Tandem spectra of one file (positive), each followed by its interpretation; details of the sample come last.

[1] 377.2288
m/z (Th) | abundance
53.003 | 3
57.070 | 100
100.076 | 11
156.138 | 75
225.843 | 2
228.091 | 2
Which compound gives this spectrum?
Small ions: 57.070 C4H9+. Ranked ion formulas (unconfirmed): C17H33N2O7+ (score 0.22, explains 81%). RT = 532 s

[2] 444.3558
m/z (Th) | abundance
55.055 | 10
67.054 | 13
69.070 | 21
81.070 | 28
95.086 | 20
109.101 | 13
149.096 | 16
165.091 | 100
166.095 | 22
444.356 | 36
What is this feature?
Composition C29H47O3+; not identified further. The selected precursor is its M+1 isotope peak. RT = 524 s

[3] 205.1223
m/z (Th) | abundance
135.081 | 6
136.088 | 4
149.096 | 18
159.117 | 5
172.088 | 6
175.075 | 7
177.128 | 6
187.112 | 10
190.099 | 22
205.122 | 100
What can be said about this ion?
Composition C13H17O2+; not identified further. A better scan would help confirm this. RT = 530 s.
Assigned peaks: 205.122 precursor; 187.112 C13H15O+ loss of H2O; 177.128 C12H17O+ loss of CO; 175.075 C11H11O2+ loss of C2H6; 159.117 C12H15+ loss of CH2O2; 149.096 C10H13O+ loss of C3H4O; 135.081 C9H11O+ loss of C4H6O

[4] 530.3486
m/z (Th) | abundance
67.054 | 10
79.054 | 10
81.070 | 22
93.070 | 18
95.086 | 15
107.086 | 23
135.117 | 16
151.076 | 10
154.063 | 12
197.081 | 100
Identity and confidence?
Tentative composition C31H48NO6+. RT = 523 s.
Assigned peaks: 197.081 C10H13O4+; 151.076 C9H11O2+; 135.117 C10H15+; 107.086 C8H11+; 95.086 C7H11+; 93.070 C7H9+; 81.070 C6H9+; 79.054 C6H7+; 67.054 C5H7+

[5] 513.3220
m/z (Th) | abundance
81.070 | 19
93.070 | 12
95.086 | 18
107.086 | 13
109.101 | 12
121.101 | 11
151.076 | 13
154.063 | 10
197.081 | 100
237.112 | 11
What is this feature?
Tentative composition C31H45O6+. RT = 524 s.
Assigned peaks: 237.112 C13H17O4+; 197.081 C10H13O4+; 151.076 C9H11O2+; 121.101 C9H13+; 109.101 C8H13+; 107.086 C8H11+; 95.086 C7H11+; 93.070 C7H9+; 81.070 C6H9+

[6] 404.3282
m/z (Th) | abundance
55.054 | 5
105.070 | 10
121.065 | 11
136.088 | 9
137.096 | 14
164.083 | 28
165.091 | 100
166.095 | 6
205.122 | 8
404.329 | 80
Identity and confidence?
Tentative composition C26H43O3+. The selected precursor is its M+1 isotope peak. RT = 527 s

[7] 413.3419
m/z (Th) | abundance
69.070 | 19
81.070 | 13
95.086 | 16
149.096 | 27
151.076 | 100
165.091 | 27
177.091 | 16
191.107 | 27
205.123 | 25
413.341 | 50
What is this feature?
Tentatively CC(C)=CCCC(C)CCCC(C)=CCCC1(C)CCc2cc(O)c(C)c(C)c2O1 or a related isomer (C28H44O2, [M+H]+). Class: Prenol lipids. RT = 549 s.
Assigned peaks: 413.341 precursor; 205.123 C13H17O2+; 191.107 C12H15O2+; 177.091 C11H13O2+; 165.091 C10H13O2+; 151.076 C9H11O2+; 149.096 C10H13O+; 95.086 C7H11+; 81.070 C6H9+; 69.070 C5H9+
Possible structures for C28H44O2 [M+H]+ (probability): CC(C)=CCCC(C)CCCC(C)=CCCC1(C)CCc2cc(O)c(C)c(C)c2O1 0.37; CC(=CCCC1(C)CCc2c(C)c(O)cc(C)c2O1)CCC=C(C)CCCC(C)C 0.20; C=CC(C(C)CCC=C(C)CCCC(C)C)C1(C)CCc2c(C)c(O)cc(C)c2O1 0.03; none of these 0.40

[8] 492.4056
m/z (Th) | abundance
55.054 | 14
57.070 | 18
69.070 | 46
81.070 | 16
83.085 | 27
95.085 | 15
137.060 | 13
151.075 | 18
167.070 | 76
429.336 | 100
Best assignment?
Likely formula C30H50O4 ([M+NH4]+, ion C30H54NO4+). RT = 535 s.
Assigned peaks: 429.336 C28H45O3+ loss of C2H9NO; 167.070 C9H11O3+; 151.075 C9H11O2+; 137.060 C8H9O2+; 95.085 C7H11+; 83.085 C6H11+; 81.070 C6H9+; 69.070 C5H9+; 57.070 C4H9+; 55.054 C4H7+

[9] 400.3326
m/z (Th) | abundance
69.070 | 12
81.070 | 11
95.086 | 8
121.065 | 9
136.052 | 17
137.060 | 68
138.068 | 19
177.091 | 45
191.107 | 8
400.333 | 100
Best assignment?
Tentative composition C27H43O2+. The selected precursor is its M+1 isotope peak. RT = 538 s

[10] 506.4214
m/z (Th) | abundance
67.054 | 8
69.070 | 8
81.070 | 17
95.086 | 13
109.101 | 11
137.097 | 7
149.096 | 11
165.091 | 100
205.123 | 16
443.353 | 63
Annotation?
Tentative composition C31H56NO4+. RT = 539 s.
Assigned peaks: 443.353 C29H47O3+ loss of C2H9NO; 205.123 C13H17O2+; 165.091 C10H13O2+; 149.096 C10H13O+; 137.097 C9H13O+; 109.101 C8H13+; 95.086 C7H11+; 81.070 C6H9+; 69.070 C5H9+; 67.054 C5H7+
Possible structures for C31H52O4 [M+NH4]+ (probability): CCOC(=O)C(C)CCCC(C)CCCC(C)CCCC1(C)CCc2c(C)c(O)c(C)c(C)c2O1 (in silico) 0.16; none of these 0.84

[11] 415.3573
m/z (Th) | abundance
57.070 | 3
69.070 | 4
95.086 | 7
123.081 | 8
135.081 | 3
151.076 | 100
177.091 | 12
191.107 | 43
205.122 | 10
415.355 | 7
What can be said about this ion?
Tentative composition C28H47O2+. RT = 549 s.
Assigned peaks: 415.355 precursor; 205.122 C13H17O2+; 191.107 C12H15O2+; 177.091 C11H13O2+; 151.076 C9H11O2+; 123.081 C8H11O+; 95.086 C7H11+
Possible structures for C28H46O2 [M+H]+ (probability): CC(C)=CCCC(C)CCCC(C)CCCC1(C)CCc2cc(O)c(C)c(C)c2O1 0.28; CC(C)=CCCC(C)CCCC(C)CCCC1(C)CCc2c(C)c(O)cc(C)c2O1 0.13; none of these 0.59

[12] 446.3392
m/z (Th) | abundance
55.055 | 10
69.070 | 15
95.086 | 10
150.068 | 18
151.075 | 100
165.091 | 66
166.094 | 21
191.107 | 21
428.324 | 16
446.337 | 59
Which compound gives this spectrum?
Ranked ion formulas (unconfirmed): C26H44N3O3+ (score 0.83, explains 94%). If right, neutral C26H43N3O3, [M+H]+. Under C26H44N3O3+: main product ions: 428.324 C26H42N3O2+, 191.107 C12H15O2+, 165.091 C10H13O2+, 151.075 C9H11O2+, 150.068 C7H8N3O+, 95.086 C7H11+, 69.070 C5H9+, 55.055 C4H7+. RT = 535 s

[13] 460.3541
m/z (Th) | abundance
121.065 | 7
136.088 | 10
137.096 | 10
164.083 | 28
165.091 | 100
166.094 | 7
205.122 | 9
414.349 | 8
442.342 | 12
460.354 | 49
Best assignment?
Tentative composition C29H47O4+. The selected precursor is its M+1 isotope peak. RT = 548 s

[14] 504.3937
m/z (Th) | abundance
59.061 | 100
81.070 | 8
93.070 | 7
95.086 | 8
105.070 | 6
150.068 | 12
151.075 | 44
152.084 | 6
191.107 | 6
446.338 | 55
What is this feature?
Small ions: 105.070 C8H9+, 59.061 C2H7N2+. RT = 536 s

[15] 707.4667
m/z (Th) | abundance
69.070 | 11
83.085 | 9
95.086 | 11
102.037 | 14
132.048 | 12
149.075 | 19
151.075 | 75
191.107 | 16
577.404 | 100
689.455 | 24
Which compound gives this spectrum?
Mass differences fit H2O to 689.455. Small ions: 83.085 C6H11+, 69.070 C5H9+. Ranked ion formulas (unconfirmed): C39H67N2O7S+ (score 0.10, explains 100%). RT = 528 s

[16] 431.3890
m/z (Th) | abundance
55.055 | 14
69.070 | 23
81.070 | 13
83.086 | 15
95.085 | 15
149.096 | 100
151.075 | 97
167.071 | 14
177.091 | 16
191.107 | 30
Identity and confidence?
[M+H]+ of C29H50O2; probably alpha-Tocopherol, Cc1c(C)c2c(c(C)c1O)CCC(C)(CCCC(C)CCCC(C)CCCC(C)C)O2 or a near isomer. Class: Prenol lipids. RT = 548 s.
Assigned peaks: 191.107 C12H15O2+; 177.091 C11H13O2+; 151.075 C9H11O2+; 149.096 C10H13O+; 95.085 C7H11+; 83.086 C6H11+; 81.070 C6H9+; 69.070 C5H9+; 55.055 C4H7+
Possible structures for C29H50O2 [M+H]+ (probability): alpha-Tocopherol, Cc1c(C)c2c(c(C)c1O)CCC(C)(CCCC(C)CCCC(C)CCCC(C)C)O2 0.23; CCc1c(O)cc(C)c2c1CCC(C)(CCCC(C)CCCC(C)CCCC(C)C)O2 0.08; 2-hexadecyl-2,5,7,8-tetramethyl-3,4-dihydrochromen-6-ol, CCCCCCCCCCCCCCCCC1(C)CCc2c(C)c(O)c(C)c(C)c2O1 0.08; CCC(CCCC(C)CCCC(C)C)CCC1(C)CCc2c(C)c(O)c(C)c(C)c2O1 0.06; none of these 0.55

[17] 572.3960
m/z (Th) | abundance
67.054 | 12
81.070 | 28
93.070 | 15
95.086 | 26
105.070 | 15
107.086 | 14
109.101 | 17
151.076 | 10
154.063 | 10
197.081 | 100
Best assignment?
Likely formula C34H50O6 ([M+NH4]+, ion C34H54NO6+). RT = 551 s.
Assigned peaks: 197.081 C10H13O4+; 151.076 C9H11O2+; 109.101 C8H13+; 107.086 C8H11+; 105.070 C8H9+; 95.086 C7H11+; 93.070 C7H9+; 81.070 C6H9+; 67.054 C5H7+

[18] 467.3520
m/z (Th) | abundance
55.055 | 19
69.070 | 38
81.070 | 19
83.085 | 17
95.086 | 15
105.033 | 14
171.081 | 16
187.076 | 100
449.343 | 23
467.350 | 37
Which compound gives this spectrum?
Likely formula C31H46O3 ([M+H]+, ion C31H47O3+). Class: Prenol lipids. RT = 534 s.
Assigned peaks: 467.350 precursor; 449.343 C31H45O2+ loss of H2O; 187.076 C12H11O2+; 171.081 C12H11O+; 105.033 C7H5O+; 95.086 C7H11+; 83.085 C6H11+; 81.070 C6H9+; 69.070 C5H9+; 55.055 C4H7+
Possible structures for C31H46O3 [M+H]+ (probability): omega-hydroxyphylloquinone, CC(=CCC1=C(C)C(=O)c2ccccc2C1=O)CCCC(C)CCCC(C)CCCC(C)CO 0.30; CC1=C(CC2OC2(C)CCCC(C)CCCC(C)CCCC(C)C)C(=O)c2ccccc2C1=O 0.13; CC1=C(C=CC(C)(O)CCCC(C)CCCC(C)CCCC(C)C)C(=O)c2ccccc2C1=O 0.05; none of these 0.52

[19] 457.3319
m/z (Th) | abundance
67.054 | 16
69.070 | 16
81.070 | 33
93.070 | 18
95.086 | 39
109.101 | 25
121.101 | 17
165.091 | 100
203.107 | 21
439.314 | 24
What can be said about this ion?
Tentatively CC(=CCCC(C)=CCCC1(C)CCc2c(C)c(O)c(C)c(C)c2O1)CCC=C(CO)CO or a related isomer (C29H44O4, [M+H]+). Class: Prenol lipids. RT = 545 s.
Assigned peaks: 203.107 C13H15O2+; 165.091 C10H13O2+; 121.101 C9H13+; 109.101 C8H13+; 95.086 C7H11+; 93.070 C7H9+; 81.070 C6H9+; 69.070 C5H9+; 67.054 C5H7+
Possible structures for C29H44O4 [M+H]+ (probability): CC(=CCCC(C)=CCCC1(C)CCc2c(C)c(O)c(C)c(C)c2O1)CCC=C(CO)CO 0.15; CC(=CCCC1(C)CCc2c(C)c(O)c(C)c(C)c2O1)CCC=C(C)CCCC(C)C(=O)O (in silico) 0.05; none of these 0.80

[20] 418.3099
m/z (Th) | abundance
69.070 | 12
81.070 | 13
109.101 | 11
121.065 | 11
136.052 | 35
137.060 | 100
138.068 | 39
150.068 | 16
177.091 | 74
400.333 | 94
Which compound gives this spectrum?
Small ions: 81.070 C6H9+, 69.070 C5H9+. RT = 542 s

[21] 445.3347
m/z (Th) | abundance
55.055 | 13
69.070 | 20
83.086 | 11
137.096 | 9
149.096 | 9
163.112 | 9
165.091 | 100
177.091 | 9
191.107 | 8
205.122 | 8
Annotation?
Composition C28H45O4+; not identified further. A better scan would help confirm this. RT = 535 s.
Assigned peaks: 205.122 C13H17O2+; 191.107 C12H15O2+; 177.091 C11H13O2+; 165.091 C10H13O2+; 163.112 C11H15O+; 149.096 C10H13O+; 137.096 C9H13O+; 83.086 C6H11+; 69.070 C5H9+; 55.055 C4H7+

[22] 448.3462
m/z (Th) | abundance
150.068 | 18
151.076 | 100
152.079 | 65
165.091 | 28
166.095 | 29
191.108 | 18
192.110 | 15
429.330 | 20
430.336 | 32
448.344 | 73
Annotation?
Tentative composition C27H46NO4+. A better scan would help confirm this. RT = 534 s.
Assigned peaks: 448.344 precursor; 430.336 C27H44NO3+ loss of H2O; 191.108 C12H15O2+; 165.091 C10H13O2+; 151.076 C9H11O2+

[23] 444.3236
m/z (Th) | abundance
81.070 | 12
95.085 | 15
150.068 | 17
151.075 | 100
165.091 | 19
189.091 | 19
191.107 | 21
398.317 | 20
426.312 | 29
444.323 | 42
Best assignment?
Mass differences fit H2O to 426.312, CH2O2 to 398.317. Ranked ion formulas (unconfirmed): C26H42N3O3+ (score 0.73, explains 100%); C24H47NO4P+ (score 0.26, explains 100%). If right, neutral C26H41N3O3, [M+H]+. Under C26H42N3O3+: assigned ions: 426.312 C26H40N3O2+, 398.317 C25H40N3O+, 191.107 C12H15O2+, 189.091 C12H13O2+, 165.091 C10H13O2+, 151.075 C9H11O2+, 95.085 C7H11+, 81.070 C6H9+. RT = 533 s

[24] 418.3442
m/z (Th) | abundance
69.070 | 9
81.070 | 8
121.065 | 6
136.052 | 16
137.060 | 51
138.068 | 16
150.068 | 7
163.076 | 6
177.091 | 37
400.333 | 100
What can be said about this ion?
Tentative composition C27H45O3+. The selected precursor is its M+1 isotope peak. RT = 536 s

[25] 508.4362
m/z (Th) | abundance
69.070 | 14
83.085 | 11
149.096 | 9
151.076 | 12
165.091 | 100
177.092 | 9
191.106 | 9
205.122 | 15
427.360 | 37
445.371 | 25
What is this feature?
Likely formula C31H54O4 ([M+NH4]+, ion C31H58NO4+). Class: Prenol lipids. RT = 536 s.
Assigned peaks: 445.371 C29H49O3+ loss of C2H9NO; 427.360 C29H47O2+ loss of C2H11NO2; 205.122 C13H17O2+; 191.106 C12H15O2+; 177.092 C11H13O2+; 165.091 C10H13O2+; 151.076 C9H11O2+; 149.096 C10H13O+; 83.085 C6H11+; 69.070 C5H9+

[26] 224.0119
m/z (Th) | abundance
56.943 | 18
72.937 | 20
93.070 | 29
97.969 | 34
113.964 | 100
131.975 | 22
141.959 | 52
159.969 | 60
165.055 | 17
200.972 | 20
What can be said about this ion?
Likely inorganic or metal-containing ion. RT = 533 s

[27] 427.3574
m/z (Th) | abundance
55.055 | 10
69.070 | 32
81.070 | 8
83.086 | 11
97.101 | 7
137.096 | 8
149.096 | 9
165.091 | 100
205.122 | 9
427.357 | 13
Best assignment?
Likely formula C29H46O2 ([M+H]+, ion C29H47O2+). Class: Prenol lipids. RT = 532 s.
Assigned peaks: 427.357 precursor; 205.122 C13H17O2+; 165.091 C10H13O2+; 149.096 C10H13O+; 137.096 C9H13O+; 97.101 C7H13+; 83.086 C6H11+; 81.070 C6H9+; 69.070 C5H9+; 55.055 C4H7+
Possible structures for C29H46O2 [M+H]+ (probability): CC(C)=CCCC(C)=CCCC(C)CCCC1(C)CCc2c(C)c(O)c(C)c(C)c2O1 0.49; none of these 0.51

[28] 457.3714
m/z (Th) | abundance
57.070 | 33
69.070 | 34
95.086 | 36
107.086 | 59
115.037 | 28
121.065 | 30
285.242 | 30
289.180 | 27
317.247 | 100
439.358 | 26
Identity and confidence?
Mass differences fit H2O to 439.358. Ranked ion formulas (unconfirmed): C30H49O3+ (score 0.77, explains 95%). Under C30H49O3+: peaks explained: 439.358 C30H47O2+, 317.247 C21H33O2+, 289.180 C18H25O3+, 285.242 C17H33O3+, 121.065 C8H9O+, 107.086 C8H11+, 95.086 C7H11+, 69.070 C5H9+, 57.070 C4H9+. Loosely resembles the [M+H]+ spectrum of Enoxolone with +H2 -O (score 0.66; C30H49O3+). RT = 531 s

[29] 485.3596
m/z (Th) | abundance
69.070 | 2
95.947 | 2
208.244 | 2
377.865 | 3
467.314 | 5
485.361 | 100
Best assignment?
Tentative composition C29H50NaO4+. This ion alone may not settle the call. RT = 537 s

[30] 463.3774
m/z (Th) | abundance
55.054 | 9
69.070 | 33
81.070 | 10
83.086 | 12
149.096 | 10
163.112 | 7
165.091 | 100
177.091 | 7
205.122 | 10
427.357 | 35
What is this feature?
Tentatively Cc1c(C)c2c(c(C)c1O)CCC(C)(CCCC(C)CCCC(C)(O)CCCC(C)(C)O)O2 or a related isomer (C29H50O4, [M+H]+). Class: Prenol lipids. RT = 529 s.
Assigned peaks: 427.357 C29H47O2+ loss of 2 H2O; 205.122 C13H17O2+; 177.091 C11H13O2+; 165.091 C10H13O2+; 163.112 C11H15O+; 149.096 C10H13O+; 83.086 C6H11+; 81.070 C6H9+; 69.070 C5H9+; 55.054 C4H7+
Possible structures for C29H50O4 [M+H]+ (probability): Cc1c(C)c2c(c(C)c1O)CCC(C)(CCCC(C)CCCC(C)(O)CCCC(C)(C)O)O2 0.15; Cc1c(C)c2c(c(C)c1O)CCC(C)(CCCC(C)CC(O)CC(C)CCCC(C)(C)O)O2 0.05; none of these 0.80

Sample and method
Species: Mus musculus
MS platform: Q Exactive
Title: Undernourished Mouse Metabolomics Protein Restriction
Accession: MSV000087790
